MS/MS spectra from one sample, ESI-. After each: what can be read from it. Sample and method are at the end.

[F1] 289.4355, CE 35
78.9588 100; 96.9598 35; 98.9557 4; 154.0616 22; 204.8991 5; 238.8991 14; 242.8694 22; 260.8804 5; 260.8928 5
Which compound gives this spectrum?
Reads as inorganic or metal-containing ion. A better scan would help confirm this. Estimated probability 0.78. It comes off at 0.7 min.

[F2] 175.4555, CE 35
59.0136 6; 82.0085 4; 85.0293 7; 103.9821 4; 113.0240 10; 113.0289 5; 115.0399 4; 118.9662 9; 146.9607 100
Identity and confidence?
Reads as inorganic or metal-containing ion. A better scan would help confirm this. Estimated probability 0.78. It comes off at 0.7 min.

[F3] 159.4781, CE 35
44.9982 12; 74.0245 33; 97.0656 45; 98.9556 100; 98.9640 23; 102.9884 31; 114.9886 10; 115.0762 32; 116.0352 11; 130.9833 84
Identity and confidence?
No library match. No formula scored well. It comes off at 0.7 min.

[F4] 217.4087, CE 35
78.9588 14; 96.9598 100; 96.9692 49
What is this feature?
Reads as inorganic or metal-containing ion. Estimated probability 0.80. It comes off at 0.7 min.

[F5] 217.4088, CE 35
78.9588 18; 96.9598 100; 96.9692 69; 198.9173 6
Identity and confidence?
Reads as inorganic or metal-containing ion. Estimated probability 0.80. It comes off at 0.7 min.

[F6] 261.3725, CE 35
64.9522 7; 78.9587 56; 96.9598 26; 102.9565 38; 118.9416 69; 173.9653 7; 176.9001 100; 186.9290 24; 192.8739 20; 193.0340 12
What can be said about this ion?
Reads as inorganic or metal-containing ion. Estimated probability 0.80. It comes off at 0.7 min.

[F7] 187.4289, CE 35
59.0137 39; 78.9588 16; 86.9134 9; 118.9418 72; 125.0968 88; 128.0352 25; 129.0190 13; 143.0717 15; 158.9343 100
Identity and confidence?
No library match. No formula scored well. It comes off at 0.7 min.

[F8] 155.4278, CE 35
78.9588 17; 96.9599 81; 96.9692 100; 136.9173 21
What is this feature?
Reads as inorganic or metal-containing ion. Estimated probability 0.80. It comes off at 0.8 min.

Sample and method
Instrument: Thermo Orbitrap Exploris 480
Sample: run type: pooled QC; sample source: Solvent Mixture; material: Urine; chromatography: Reversed phase; ACQUITY UPLC HSS C18 (100 x 2.1mm,1.8um)
Study: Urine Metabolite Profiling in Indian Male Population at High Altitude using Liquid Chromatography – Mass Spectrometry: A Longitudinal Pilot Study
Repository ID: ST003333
